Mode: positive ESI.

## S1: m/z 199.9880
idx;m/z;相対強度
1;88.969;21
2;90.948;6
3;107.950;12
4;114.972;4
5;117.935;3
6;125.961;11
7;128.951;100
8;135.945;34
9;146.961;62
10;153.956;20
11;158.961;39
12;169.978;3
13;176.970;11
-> Reads as inorganic or metal-containing ion. Confidence 0.80. RT 1.8 min.

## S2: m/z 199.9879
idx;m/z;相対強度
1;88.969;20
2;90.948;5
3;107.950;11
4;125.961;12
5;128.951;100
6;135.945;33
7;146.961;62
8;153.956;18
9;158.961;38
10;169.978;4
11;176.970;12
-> Reads as inorganic or metal-containing ion. Confidence 0.80. RT 2.4 min.

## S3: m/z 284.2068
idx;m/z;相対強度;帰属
1;89.060;59;C4H9O2+
2;133.086;54;C6H13O3+
3;151.097;5;C6H15O4+
4;177.112;9;
5;195.123;4;C8H19O5+ loss of C4H11NO
6;239.149;100;C10H23O6+ loss of C2H7N
-> Tentatively 3,6,9,12,15-Pentaoxaheptadecan-1-ol, CCOCCOCCOCCOCCOCCO (C12H26O6, [M+NH4]+). Likely class: Organooxygen compounds. Confidence 0.55. RT 2.4 min.
Candidates for C12H26O6 [M+NH4]+, with the chance of each: 0.55 3,6,9,12,15-Pentaoxaheptadecan-1-ol, CCOCCOCCOCCOCCOCCO; 0.45 other

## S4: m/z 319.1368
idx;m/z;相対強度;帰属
1;99.044;8;C5H7O2+
2;103.861;1;
3;157.084;35;C6H14NaO3+
4;165.091;2;C10H13O2+
5;185.042;1;
6;259.115;21;C10H20NaO6+ loss of C2H4O2
7;267.882;2;
8;319.136;100;precursor
-> Ion formula probably C12H24NaO8+. Confidence 0.85. RT 2.2 min.

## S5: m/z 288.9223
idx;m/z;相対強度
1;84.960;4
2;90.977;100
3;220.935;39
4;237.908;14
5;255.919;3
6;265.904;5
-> Reads as inorganic or metal-containing ion. Confidence 0.80. RT 2.2 min.

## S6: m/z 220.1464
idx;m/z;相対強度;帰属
1;80.026;20;C2H7ClN+
2;85.065;6;C5H9O+
3;120.057;77;C5H11ClN+
4;123.117;7;C9H15+ loss of C2H8ClNO
5;164.084;5;C7H15ClNO+ loss of C4H8
6;220.147;100;precursor
-> Likely formula C11H22ClNO ([M+H]+, ion C11H23ClNO+). Likely class: Piperidines. Confidence 0.79. RT 1.6 min.
Candidates for C11H22ClNO [M+H]+, with the chance of each: 0.18 CC1(C)CC(O)CC(C)(C)N1CCCl (in silico); 0.82 other

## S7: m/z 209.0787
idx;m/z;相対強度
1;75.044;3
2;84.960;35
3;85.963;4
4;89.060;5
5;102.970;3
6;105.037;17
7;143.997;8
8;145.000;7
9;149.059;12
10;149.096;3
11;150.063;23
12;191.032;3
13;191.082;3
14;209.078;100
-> Ion formula C9H14NaO4+; adduct and structure open. This ion alone may not settle the call. RT 2.3 min.

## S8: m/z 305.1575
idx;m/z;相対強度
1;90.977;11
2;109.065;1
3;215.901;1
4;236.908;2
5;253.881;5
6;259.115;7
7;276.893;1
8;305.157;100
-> Ion formula C12H26NaO7+; adduct and structure open. This ion alone may not settle the call. RT 2.3 min.

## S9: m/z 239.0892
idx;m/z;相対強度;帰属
1;81.070;5;C6H9+
2;89.060;11;C4H9O2+
3;90.977;6;
4;95.085;2;
5;123.081;2;
6;123.117;63;
7;125.021;5;C4H6NaO3+
8;133.086;4;C6H13O3+
9;137.057;4;C6H10NaO2+
10;166.086;49;
11;221.093;3;
12;222.150;3;
13;239.089;100;precursor
-> Ion formula probably C10H16NaO5+. The call may need more than this one scan. Confidence 0.61. RT 1.7 min.

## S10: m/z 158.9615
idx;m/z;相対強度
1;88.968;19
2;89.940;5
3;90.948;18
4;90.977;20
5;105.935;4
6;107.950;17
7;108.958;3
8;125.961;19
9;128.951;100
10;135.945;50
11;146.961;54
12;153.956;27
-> Reads as inorganic or metal-containing ion. Confidence 0.80. RT 1.8 min.

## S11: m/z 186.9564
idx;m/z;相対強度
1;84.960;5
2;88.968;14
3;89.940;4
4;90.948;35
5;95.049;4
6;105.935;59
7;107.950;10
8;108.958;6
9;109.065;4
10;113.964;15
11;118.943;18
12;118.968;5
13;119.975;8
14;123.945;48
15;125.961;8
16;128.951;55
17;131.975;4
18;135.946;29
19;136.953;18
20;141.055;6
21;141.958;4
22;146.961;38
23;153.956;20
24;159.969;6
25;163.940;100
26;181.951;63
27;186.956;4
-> Reads as inorganic or metal-containing ion. Confidence 0.80. RT 1.6 min.

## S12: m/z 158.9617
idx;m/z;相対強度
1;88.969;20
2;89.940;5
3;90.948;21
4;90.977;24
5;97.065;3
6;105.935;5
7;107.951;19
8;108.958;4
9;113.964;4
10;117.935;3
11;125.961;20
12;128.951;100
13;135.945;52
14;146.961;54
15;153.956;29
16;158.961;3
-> Reads as inorganic or metal-containing ion. Confidence 0.80. RT 1.4 min.

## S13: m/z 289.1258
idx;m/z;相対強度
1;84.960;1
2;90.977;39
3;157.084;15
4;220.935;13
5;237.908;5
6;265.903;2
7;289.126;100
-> Ion formula C11H22NaO7+; adduct and structure open. This ion alone may not settle the call. RT 2.5 min.

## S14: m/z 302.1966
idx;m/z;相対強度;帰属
1;81.070;8;C6H9+
2;84.081;3;
3;102.091;100;C5H12NO+
4;104.107;3;
5;123.117;25;C9H15+
6;128.107;4;
7;237.909;6;
8;302.197;83;precursor
-> Tentatively CC1(C)CC(OC(=O)CCC(=O)O)CC(C)(C)N1CCO (C15H27NO5, [M+H]+). Confidence 0.64. RT 2.3 min.
Candidates for C15H27NO5 [M+H]+, with the chance of each: 0.64 CC1(C)CC(OC(=O)CCC(=O)O)CC(C)(C)N1CCO; 0.05 CC1(C)CC(O)CC(C)(C)N1CCOC(=O)CCC(=O)O; 0.04 CCON1C(C)(C)CC(OC(=O)CCC(=O)O)CC1(C)C; 0.03 CC(O)N1C(C)(C)CC(OC(=O)CCC(=O)O)CC1(C)C; 0.24 other

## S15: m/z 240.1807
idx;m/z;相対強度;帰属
1;89.060;46;C4H9O2+
2;103.039;7;C4H7O3+
3;107.070;5;C4H11O3+
4;133.086;29;
5;151.097;5;C6H15O4+ loss of C4H11NO
6;177.112;6;C8H17O4+ loss of C2H9NO
7;195.123;100;C8H19O5+ loss of C2H7N
8;240.179;9;precursor
-> [M+NH4]+ of C10H22O5, probably 3,6,9,12-Tetraoxatetradecan-1-ol, CCOCCOCCOCCOCCO. Likely class: Organooxygen compounds. Confidence 0.73. RT 1.7 min.
Candidates for C10H22O5 [M+NH4]+, with the chance of each: 0.73 3,6,9,12-Tetraoxatetradecan-1-ol, CCOCCOCCOCCOCCO; 0.27 other

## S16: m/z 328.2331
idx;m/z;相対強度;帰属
1;87.044;8;C4H7O2+
2;89.060;64;C4H9O2+
3;111.115;5;
4;133.086;80;C6H13O3+
5;146.904;7;
6;177.113;14;C8H17O4+
7;195.122;6;C8H19O5+
8;196.982;6;
9;229.257;7;
10;283.175;100;C12H27O7+ loss of C2H7N
11;305.057;9;
-> Tentatively CCOCCOCCOCCOCCOCCOCCO (C14H30O7, [M+NH4]+). Likely class: Organooxygen compounds. Confidence 0.62. RT 2.4 min.
Candidates for C14H30O7 [M+NH4]+, with the chance of each: 0.62 CCOCCOCCOCCOCCOCCOCCO; 0.38 other

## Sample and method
Acquired on: Q Exactive
Study design: Non-targeted metabolomics of dissolved organic matter extracted from seawater of a Patagonian fjord. Samples were taken at several stations and depths.
Sample metadata: run type: blank
Study: DOM - Patagonia Fjord
Tags: DOM, non-targted metabolomics, Sea water, Patagonia
MassIVE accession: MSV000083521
